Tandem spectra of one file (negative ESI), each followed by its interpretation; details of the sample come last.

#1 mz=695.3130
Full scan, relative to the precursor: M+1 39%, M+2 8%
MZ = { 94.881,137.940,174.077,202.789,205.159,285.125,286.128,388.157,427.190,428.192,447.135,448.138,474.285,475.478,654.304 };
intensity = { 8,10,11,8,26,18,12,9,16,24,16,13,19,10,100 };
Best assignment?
Tentative formulas, best first: C37H48FN4O4S2- (81% of fragment height). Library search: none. It comes off at 0.8 min. Collision energy 35.

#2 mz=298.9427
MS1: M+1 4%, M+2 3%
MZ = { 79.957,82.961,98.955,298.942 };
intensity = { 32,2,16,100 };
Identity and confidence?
Likely inorganic or metal-containing ion. It comes off at 0.8 min. Collision energy 35.

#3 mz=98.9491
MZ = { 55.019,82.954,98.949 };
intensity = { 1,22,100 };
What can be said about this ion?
Likely inorganic or metal-containing ion. It comes off at 0.9 min. Collision energy 35.

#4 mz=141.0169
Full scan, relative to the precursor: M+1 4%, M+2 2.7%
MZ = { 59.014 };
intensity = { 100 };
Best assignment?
Ion C4H6NaO4-, likely [M+Na-2H]- of C4H8O4; structure open. This ion alone may not settle the call. It comes off at 0.8 min. Collision energy 35.
Peak assignments: 59.014 C2H3O2-

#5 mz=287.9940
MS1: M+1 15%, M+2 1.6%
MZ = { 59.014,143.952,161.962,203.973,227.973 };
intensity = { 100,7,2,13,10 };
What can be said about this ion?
By mass alone: 59.014 C2H3O2-. Tentative formulas, best first: C8H8N3O5P2- (100% of fragment height). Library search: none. It comes off at 0.8 min. Collision energy 35.

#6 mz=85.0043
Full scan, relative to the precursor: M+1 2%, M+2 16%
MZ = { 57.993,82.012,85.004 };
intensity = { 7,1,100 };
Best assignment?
Ion C2HN2O2-, likely [M-H]- of C2H2N2O2; structure open. A better scan would help confirm this. It comes off at 0.8 min. Collision energy 35.
Peak assignments: 85.004 precursor | 57.993 CNO2-
Structure candidates for C2H2N2O2 [M-H]-, most likely first: 1-cyano-N-hydroxyformamide, N#CC(=O)NO: 43% | Furoxan, [O-][n+]1ccno1: 6% | something else: 51%

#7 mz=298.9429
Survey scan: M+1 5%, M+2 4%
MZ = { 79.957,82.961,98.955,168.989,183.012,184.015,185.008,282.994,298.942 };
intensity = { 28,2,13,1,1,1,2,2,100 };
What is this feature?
Likely inorganic or metal-containing ion. It comes off at 0.9 min. Collision energy 35.

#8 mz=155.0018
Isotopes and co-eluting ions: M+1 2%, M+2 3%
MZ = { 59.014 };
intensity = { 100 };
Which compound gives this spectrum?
Ion formula probably C3H7O5S-. The call may need more than this one scan. It comes off at 0.9 min. Collision energy 35.
Peak assignments: 59.014 C2H3O2-
Structure candidates for C3H8O5S [M-H]-, most likely first: LLQ, O=S(=O)(O)CC(O)CO: 45% | 2,2-dihydroxypropane-1-sulfonic acid, CC(O)(O)CS(=O)(=O)O: 3% | something else: 52%

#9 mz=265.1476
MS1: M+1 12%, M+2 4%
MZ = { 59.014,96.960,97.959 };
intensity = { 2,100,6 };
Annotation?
[M-H]- of C12H26O4S; probably Dodecyl sulfate, CCCCCCCCCCCCOS(=O)(=O)O or a near isomer. Likely class: Organic sulfuric acids and derivatives. It comes off at 0.8 min. Collision energy 35.
Peak assignments: 96.960 HO4S-
Structure candidates for C12H26O4S [M-H]-, most likely first: Dodecyl sulfate, CCCCCCCCCCCCOS(=O)(=O)O: 80% | something else: 20%

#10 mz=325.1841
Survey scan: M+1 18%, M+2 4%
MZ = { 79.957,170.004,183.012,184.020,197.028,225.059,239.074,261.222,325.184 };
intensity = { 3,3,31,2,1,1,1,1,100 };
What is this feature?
[M-H]- of C18H30O3S; a weak lead is 4-dodecan-6-ylbenzenesulfonic acid, CCCCCCC(CCCCC)c1ccc(S(=O)(=O)O)cc1 or something close to it. Likely class: Benzene and substituted derivatives. It comes off at 0.8 min. Collision energy 35.
Peak assignments: 325.184 precursor | 183.012 C8H7O3S-
Structure candidates for C18H30O3S [M-H]-, most likely first: 4-dodecan-3-ylbenzenesulfonic acid, CCCCCCCCCC(CC)c1ccc(S(=O)(=O)O)cc1: 30% | 4-dodecan-2-ylbenzenesulfonic acid, CCCCCCCCCCC(C)c1ccc(S(=O)(=O)O)cc1: 9% | 4-dodecan-6-ylbenzenesulfonic acid, CCCCCCC(CCCCC)c1ccc(S(=O)(=O)O)cc1: 3% | 4-(4,6,8-trimethylnonan-3-yl)benzenesulfonic acid, CCC(c1ccc(S(=O)(=O)O)cc1)C(C)CC(C)CC(C)C: 3% | something else: 55%

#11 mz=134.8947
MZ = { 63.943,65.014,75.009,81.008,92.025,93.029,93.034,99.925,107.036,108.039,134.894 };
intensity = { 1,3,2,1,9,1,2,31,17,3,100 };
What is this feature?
No formula scored well. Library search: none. It comes off at 0.8 min. Collision energy 35.

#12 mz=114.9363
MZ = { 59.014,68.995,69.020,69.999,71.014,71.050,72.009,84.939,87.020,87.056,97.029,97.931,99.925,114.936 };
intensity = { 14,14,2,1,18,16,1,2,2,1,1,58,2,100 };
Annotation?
No formula scored well. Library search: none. The spectrum may be mixed. It comes off at 0.8 min. Collision energy 35.

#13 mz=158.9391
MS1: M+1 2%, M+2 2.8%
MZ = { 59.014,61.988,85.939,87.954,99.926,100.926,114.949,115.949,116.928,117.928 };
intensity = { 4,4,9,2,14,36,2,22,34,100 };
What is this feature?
Likely inorganic or metal-containing ion. It comes off at 0.8 min. Collision energy 35.

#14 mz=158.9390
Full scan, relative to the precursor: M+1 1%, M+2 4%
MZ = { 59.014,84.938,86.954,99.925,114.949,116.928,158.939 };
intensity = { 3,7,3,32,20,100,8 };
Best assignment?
Likely inorganic or metal-containing ion. It comes off at 0.8 min. Collision energy 35.

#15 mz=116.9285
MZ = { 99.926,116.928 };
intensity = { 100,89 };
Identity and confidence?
Likely inorganic or metal-containing ion. A better scan would help confirm this. It comes off at 0.8 min. Collision energy 35.

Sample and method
Species: Homo sapiens
Instrument: Thermo Orbitrap Fusion Lumos Tribrid
Material: pre-infusion CD19 CAR-T cells
Clinical group: leukemia
Method: HILIC negative mode
This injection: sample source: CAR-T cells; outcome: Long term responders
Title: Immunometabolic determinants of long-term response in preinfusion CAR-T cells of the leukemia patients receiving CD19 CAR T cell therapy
